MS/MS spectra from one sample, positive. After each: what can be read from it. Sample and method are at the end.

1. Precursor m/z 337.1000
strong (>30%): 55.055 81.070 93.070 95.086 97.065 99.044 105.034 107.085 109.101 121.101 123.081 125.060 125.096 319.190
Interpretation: Fragments with one fitting formula: 121.101 C9H13+, 109.101 C8H13+, 107.085 C8H11+, 97.065 C6H9O+, 95.086 C7H11+, 93.070 C7H9+, 81.070 C6H9+, 55.055 C4H7+. Candidate ion formulas, none certain: C19H17N2O2S+, score 0.12. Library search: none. Retention time: 176 s.

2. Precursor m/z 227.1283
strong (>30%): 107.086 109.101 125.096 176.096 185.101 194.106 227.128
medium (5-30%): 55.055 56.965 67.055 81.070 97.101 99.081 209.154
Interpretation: Ion formula C12H19O4+; adduct and structure open. A better scan would help confirm this. Retention time: 176 s.
Peak assignments: 55.055 C4H7+; 67.055 C5H7+; 81.070 C6H9+; 97.101 C7H13+; 99.081 C6H11O+; 107.086 C8H11+; 109.101 C8H13+; 125.096 C8H13O+; 227.128 C12H19O4+ precursor

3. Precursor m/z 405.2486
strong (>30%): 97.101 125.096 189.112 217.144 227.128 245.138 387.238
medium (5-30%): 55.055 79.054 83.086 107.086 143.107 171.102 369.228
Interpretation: Tentative composition C20H37O8+. Retention time: 178 s.
Peak assignments: 55.055 C4H7+; 79.054 C6H7+; 83.086 C6H11+; 97.101 C7H13+; 107.086 C8H11+; 125.096 C8H13O+; 143.107 C8H15O2+; 171.102 C9H15O3+; 189.112 C9H17O4+; 217.144 C11H21O4+; 227.128 C12H19O4+; 245.138 C12H21O5+; 369.228 C20H33O6+ (2 H2O lost); 387.238 C20H35O7+ (H2O lost)

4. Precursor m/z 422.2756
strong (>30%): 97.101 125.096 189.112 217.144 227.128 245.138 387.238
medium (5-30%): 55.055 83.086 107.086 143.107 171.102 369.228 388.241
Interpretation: Tentative composition C20H40NO8+. Retention time: 178 s.
Peak assignments: 55.055 C4H7+; 83.086 C6H11+; 97.101 C7H13+; 107.086 C8H11+; 125.096 C8H13O+; 143.107 C8H15O2+; 171.102 C9H15O3+; 189.112 C9H17O4+; 217.144 C11H21O4+; 227.128 C12H19O4+; 245.138 C12H21O5+; 369.228 C20H33O6+ (2 H2O + NH3 lost); 387.238 C20H35O7+ (H2O + NH3 lost)

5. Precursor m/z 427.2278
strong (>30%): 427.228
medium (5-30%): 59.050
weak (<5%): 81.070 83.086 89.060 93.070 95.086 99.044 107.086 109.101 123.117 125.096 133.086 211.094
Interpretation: Likely formula C20H36O8 ([M+Na]+, ion C20H36NaO8+). Retention time: 179 s.
Peak assignments: 59.050 C3H7O+; 81.070 C6H9+; 83.086 C6H11+; 89.060 C4H9O2+; 93.070 C7H9+; 95.086 C7H11+; 99.044 C5H7O2+; 107.086 C8H11+; 109.101 C8H13+; 123.117 C9H15+; 125.096 C8H13O+; 133.086 C6H13O3+; 211.094 C9H16NaO4+; 427.228 C20H36NaO8+ precursor

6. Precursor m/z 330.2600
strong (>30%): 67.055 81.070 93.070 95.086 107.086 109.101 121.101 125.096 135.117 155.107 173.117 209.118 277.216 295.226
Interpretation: Fragments with one fitting formula: 121.101 C9H13+, 109.101 C8H13+, 107.086 C8H11+, 95.086 C7H11+, 93.070 C7H9+, 81.070 C6H9+, 67.055 C5H7+. Formula: undetermined. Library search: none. Retention time: 180 s.

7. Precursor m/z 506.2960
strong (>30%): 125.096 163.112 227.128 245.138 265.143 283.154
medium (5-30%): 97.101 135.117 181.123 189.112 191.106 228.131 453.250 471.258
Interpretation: Tentative composition C24H44NO10+. Retention time: 181 s.
Peak assignments: 97.101 C7H13+; 125.096 C8H13O+; 135.117 C10H15+; 163.112 C11H15O+; 181.123 C11H17O2+; 189.112 C9H17O4+; 191.106 C12H15O2+; 227.128 C12H19O4+; 245.138 C12H21O5+; 265.143 C15H21O4+; 283.154 C15H23O5+; 453.250 C24H37O8+ (2 H2O + NH3 lost); 471.258 C24H39O9+ (H2O + NH3 lost)

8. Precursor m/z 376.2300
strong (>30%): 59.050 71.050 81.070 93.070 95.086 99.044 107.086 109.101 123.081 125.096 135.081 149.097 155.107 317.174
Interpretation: Tentative composition C18H34NO7+. A better scan would help confirm this. Retention time: 181 s.
Peak assignments: 59.050 C3H7O+; 71.050 C4H7O+; 81.070 C6H9+; 93.070 C7H9+; 95.086 C7H11+; 99.044 C5H7O2+; 107.086 C8H11+; 109.101 C8H13+; 123.081 C8H11O+; 125.096 C8H13O+; 135.081 C9H11O+; 149.097 C10H13O+; 155.107 C9H15O2+

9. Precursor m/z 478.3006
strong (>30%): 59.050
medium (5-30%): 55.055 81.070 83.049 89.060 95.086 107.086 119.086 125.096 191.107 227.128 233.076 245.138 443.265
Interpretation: Likely formula C23H40O9 ([M+NH4]+, ion C23H44NO9+). Retention time: 183 s.
Peak assignments: 55.055 C4H7+; 59.050 C3H7O+; 81.070 C6H9+; 83.049 C5H7O+; 89.060 C4H9O2+; 95.086 C7H11+; 107.086 C8H11+; 119.086 C9H11+; 125.096 C8H13O+; 191.107 C12H15O2+; 227.128 C12H19O4+; 245.138 C12H21O5+; 443.265 C23H39O8+ (H2O + NH3 lost)

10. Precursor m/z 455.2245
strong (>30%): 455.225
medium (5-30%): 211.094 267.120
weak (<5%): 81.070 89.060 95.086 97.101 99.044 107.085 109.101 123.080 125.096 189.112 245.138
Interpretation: Tentative composition C21H36NaO9+. Retention time: 184 s.
Peak assignments: 81.070 C6H9+; 89.060 C4H9O2+; 95.086 C7H11+; 97.101 C7H13+; 99.044 C5H7O2+; 107.085 C8H11+; 109.101 C8H13+; 123.080 C8H11O+; 125.096 C8H13O+; 189.112 C9H17O4+; 211.094 C9H16NaO4+; 245.138 C12H21O5+; 267.120 C12H20NaO5+; 455.225 C21H36NaO9+ precursor

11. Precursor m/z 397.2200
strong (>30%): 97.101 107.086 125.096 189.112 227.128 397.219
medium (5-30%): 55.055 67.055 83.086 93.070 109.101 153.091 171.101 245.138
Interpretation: Tentative composition C19H34NaO7+. The call may need more than this one scan. Retention time: 185 s.
Peak assignments: 55.055 C4H7+; 67.055 C5H7+; 83.086 C6H11+; 93.070 C7H9+; 97.101 C7H13+; 107.086 C8H11+; 109.101 C8H13+; 125.096 C8H13O+; 153.091 C9H13O2+; 171.101 C9H15O3+; 189.112 C9H17O4+; 227.128 C12H19O4+; 245.138 C12H21O5+; 397.219 C19H34NaO7+ precursor

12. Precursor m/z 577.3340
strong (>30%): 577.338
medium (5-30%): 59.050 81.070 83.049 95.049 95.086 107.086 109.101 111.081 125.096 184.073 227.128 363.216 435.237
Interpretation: Fragments with one fitting formula: 111.081 C7H11O+, 109.101 C8H13+, 107.086 C8H11+, 95.086 C7H11+, 81.070 C6H9+, 59.050 C3H7O+. Candidate ion formulas, none certain: C32H49O9+, score 0.19. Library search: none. Retention time: 185 s.

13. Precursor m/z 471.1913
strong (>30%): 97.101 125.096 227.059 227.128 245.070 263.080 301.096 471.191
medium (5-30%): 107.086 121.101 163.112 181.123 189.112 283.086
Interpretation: Fragments with one fitting formula: 121.101 C9H13+, 107.086 C8H11+, 97.101 C7H13+. Formula: undetermined. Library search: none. Retention time: 186 s.

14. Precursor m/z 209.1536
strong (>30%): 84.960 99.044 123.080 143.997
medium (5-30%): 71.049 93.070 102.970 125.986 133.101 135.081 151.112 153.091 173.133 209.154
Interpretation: Likely formula C13H20O2 ([M+H]+, ion C13H21O2+). Retention time: 186 s.

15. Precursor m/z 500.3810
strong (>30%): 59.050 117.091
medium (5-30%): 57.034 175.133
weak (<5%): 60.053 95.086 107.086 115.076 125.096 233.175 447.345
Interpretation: Likely PPG (8), CC(O)COC(C)COC(C)COC(C)COC(C)COC(C)COC(C)COC(C)CO (C24H50O9, [M+NH4]+). Likely class: Organooxygen compounds. Retention time: 186 s.
Peak assignments: 57.034 C3H5O+; 59.050 C3H7O+; 117.091 C6H13O2+; 175.133 C9H19O3+; 233.175 C12H25O4+
Candidates for C24H50O9 [M+NH4]+, with the chance of each: PPG (8), CC(O)COC(C)COC(C)COC(C)COC(C)COC(C)COC(C)COC(C)CO (72%); CC(O)COC(C)COC(C)COC(C)COCC(C)OCC(C)OCC(C)OCC(C)O (6%); something else (22%)

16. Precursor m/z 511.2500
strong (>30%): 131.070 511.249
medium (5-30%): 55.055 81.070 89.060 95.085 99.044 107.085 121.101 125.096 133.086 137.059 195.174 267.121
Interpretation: Likely formula C24H40O10 ([M+Na]+, ion C24H40NaO10+). A better scan would help confirm this. Retention time: 186 s.
Peak assignments: 55.055 C4H7+; 81.070 C6H9+; 89.060 C4H9O2+; 95.085 C7H11+; 99.044 C5H7O2+; 107.085 C8H11+; 121.101 C9H13+; 125.096 C8H13O+; 131.070 C6H11O3+; 133.086 C6H13O3+; 137.059 C8H9O2+; 195.174 C13H23O+; 511.249 C24H40NaO10+ precursor

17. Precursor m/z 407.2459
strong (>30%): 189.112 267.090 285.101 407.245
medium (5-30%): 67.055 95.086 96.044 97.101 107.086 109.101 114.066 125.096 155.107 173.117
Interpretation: Fragments with one fitting formula: 109.101 C8H13+, 107.086 C8H11+, 97.101 C7H13+, 95.086 C7H11+, 67.055 C5H7+. Formula: undetermined. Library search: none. Retention time: 187 s.

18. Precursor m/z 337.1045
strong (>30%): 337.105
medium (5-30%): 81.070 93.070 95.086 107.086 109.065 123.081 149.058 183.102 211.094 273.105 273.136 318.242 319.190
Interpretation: Tentative composition C18H18NaO5+. Retention time: 187 s.
Peak assignments: 81.070 C6H9+; 93.070 C7H9+; 95.086 C7H11+; 107.086 C8H11+; 109.065 C7H9O+; 123.081 C8H11O+; 149.058 C7H10NaO2+; 183.102 C10H15O3+; 337.105 C18H18NaO5+ precursor

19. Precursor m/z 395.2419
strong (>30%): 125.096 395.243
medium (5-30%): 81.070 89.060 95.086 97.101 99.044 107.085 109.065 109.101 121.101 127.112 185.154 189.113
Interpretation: Tentative composition C22H35O6+. Retention time: 188 s.
Peak assignments: 81.070 C6H9+; 95.086 C7H11+; 97.101 C7H13+; 99.044 C5H7O2+; 107.085 C8H11+; 109.065 C7H9O+; 109.101 C8H13+; 121.101 C9H13+; 125.096 C8H13O+; 127.112 C8H15O+; 185.154 C11H21O2+; 189.113 C9H17O4+; 395.243 C22H35O6+ precursor

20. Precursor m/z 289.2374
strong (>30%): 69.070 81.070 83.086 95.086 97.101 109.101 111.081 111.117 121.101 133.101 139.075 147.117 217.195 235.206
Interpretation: Likely formula C16H32O4 ([M+H]+, ion C16H33O4+). Likely class: Fatty Acyls. Retention time: 188 s.
Peak assignments: 69.070 C5H9+; 81.070 C6H9+; 83.086 C6H11+; 95.086 C7H11+; 97.101 C7H13+; 109.101 C8H13+; 111.081 C7H11O+; 111.117 C8H15+; 121.101 C9H13+; 133.101 C10H13+; 139.075 C8H11O2+; 147.117 C11H15+; 217.195 C16H25+ (H8O4 lost); 235.206 C16H27O+ (3 H2O lost)
Candidates for C16H32O4 [M+H]+, with the chance of each: 10,16-dihydroxyhexadecanoic acid, O=C(O)CCCCCCCCC(O)CCCCCCO (13%); 9,16-dihydroxy-palmitic acid, O=C(O)CCCCCCCC(O)CCCCCCCO (5%); 11,16-dihydroxyhexadecanoic acid, O=C(O)CCCCCCCCCC(O)CCCCCO (3%); something else (79%)

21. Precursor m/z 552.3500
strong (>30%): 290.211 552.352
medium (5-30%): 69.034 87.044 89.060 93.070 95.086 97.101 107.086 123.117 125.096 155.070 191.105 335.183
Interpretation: Fragments with one fitting formula: 123.117 C9H15+, 107.086 C8H11+, 97.101 C7H13+, 95.086 C7H11+, 93.070 C7H9+, 89.060 C4H9O2+, 87.044 C4H7O2+, 69.034 C4H5O+. Often a marker: 89.060 (polyethylene glycol unit); isomers are possible. Formula: undetermined. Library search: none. Retention time: 189 s.

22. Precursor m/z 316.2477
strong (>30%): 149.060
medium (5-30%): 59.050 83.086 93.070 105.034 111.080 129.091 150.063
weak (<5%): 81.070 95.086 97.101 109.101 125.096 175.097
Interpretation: Ion formula C17H34NO4+; adduct and structure open. A better scan would help confirm this. Retention time: 189 s.
Peak assignments: 59.050 C3H7O+; 83.086 C6H11+; 93.070 C7H9+; 95.086 C7H11+; 105.034 C7H5O+; 111.080 C7H11O+; 129.091 C7H13O2+; 149.060 C9H9O2+

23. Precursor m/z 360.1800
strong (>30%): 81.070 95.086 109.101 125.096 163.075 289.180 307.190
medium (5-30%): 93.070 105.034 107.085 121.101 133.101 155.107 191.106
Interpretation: Tentative composition C20H26NO5+. Retention time: 190 s.
Peak assignments: 81.070 C6H9+; 93.070 C7H9+; 95.086 C7H11+; 105.034 C7H5O+; 107.085 C8H11+; 109.101 C8H13+; 121.101 C9H13+; 125.096 C8H13O+; 133.101 C10H13+; 155.107 C9H15O2+; 163.075 C10H11O2+; 191.106 C12H15O2+; 289.180 C18H25O3+ (C2HNO2 lost)

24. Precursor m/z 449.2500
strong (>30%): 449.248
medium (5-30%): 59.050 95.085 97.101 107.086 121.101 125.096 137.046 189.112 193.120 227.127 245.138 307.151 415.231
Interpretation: Fragments with one fitting formula: 121.101 C9H13+, 107.086 C8H11+, 97.101 C7H13+, 95.085 C7H11+, 59.050 C3H7O+. Candidate ion formulas, none certain: C23H38NaO7+, score 0.12. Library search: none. Retention time: 190 s.

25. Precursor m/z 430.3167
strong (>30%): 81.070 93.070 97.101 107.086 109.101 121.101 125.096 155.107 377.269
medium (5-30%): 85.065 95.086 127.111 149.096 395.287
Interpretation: Likely formula C23H40O6 ([M+NH4]+, ion C23H44NO6+). Retention time: 190 s.
Peak assignments: 81.070 C6H9+; 85.065 C5H9O+; 93.070 C7H9+; 95.086 C7H11+; 97.101 C7H13+; 107.086 C8H11+; 109.101 C8H13+; 121.101 C9H13+; 125.096 C8H13O+; 127.111 C8H15O+; 149.096 C10H13O+; 155.107 C9H15O2+; 377.269 C23H37O4+ (2 H2O + NH3 lost)

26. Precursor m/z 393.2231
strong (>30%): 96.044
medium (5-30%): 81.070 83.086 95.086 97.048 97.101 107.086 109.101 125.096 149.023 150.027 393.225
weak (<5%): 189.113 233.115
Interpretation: Tentative composition C20H34NaO6+. Retention time: 191 s.

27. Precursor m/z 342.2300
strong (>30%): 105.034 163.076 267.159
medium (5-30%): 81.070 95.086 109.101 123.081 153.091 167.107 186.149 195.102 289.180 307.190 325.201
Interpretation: Fragments with one fitting formula: 109.101 C8H13+, 95.086 C7H11+, 81.070 C6H9+. Formula: undetermined. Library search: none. Retention time: 191 s.

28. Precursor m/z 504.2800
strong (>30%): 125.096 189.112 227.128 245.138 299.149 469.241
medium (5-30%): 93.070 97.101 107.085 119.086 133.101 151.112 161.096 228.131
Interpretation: Tentative composition C24H42NO10+. Retention time: 192 s.
Peak assignments: 93.070 C7H9+; 97.101 C7H13+; 107.085 C8H11+; 119.086 C9H11+; 125.096 C8H13O+; 133.101 C10H13+; 151.112 C10H15O+; 161.096 C11H13O+; 189.112 C9H17O4+; 227.128 C12H19O4+; 245.138 C12H21O5+; 299.149 C15H23O6+; 469.241 C24H37O9+ (H2O + NH3 lost)

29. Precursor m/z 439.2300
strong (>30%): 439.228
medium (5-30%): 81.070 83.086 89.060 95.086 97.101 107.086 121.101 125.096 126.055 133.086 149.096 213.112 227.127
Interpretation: Likely formula C21H36O8 ([M+Na]+, ion C21H36NaO8+). A better scan would help confirm this. Retention time: 192 s.
Peak assignments: 81.070 C6H9+; 83.086 C6H11+; 89.060 C4H9O2+; 95.086 C7H11+; 97.101 C7H13+; 107.086 C8H11+; 121.101 C9H13+; 125.096 C8H13O+; 133.086 C6H13O3+; 149.096 C10H13O+; 213.112 C11H17O4+; 227.127 C12H19O4+; 439.228 C21H36NaO8+ precursor

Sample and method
Source: Homo sapiens
Instrument: Q Exactive
Method: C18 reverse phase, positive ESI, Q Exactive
Time: day 7
Extract: ethanol-water (9:1)
Material: oral cavity swab
Tags: SEED, untargeted metabolomics, fecal
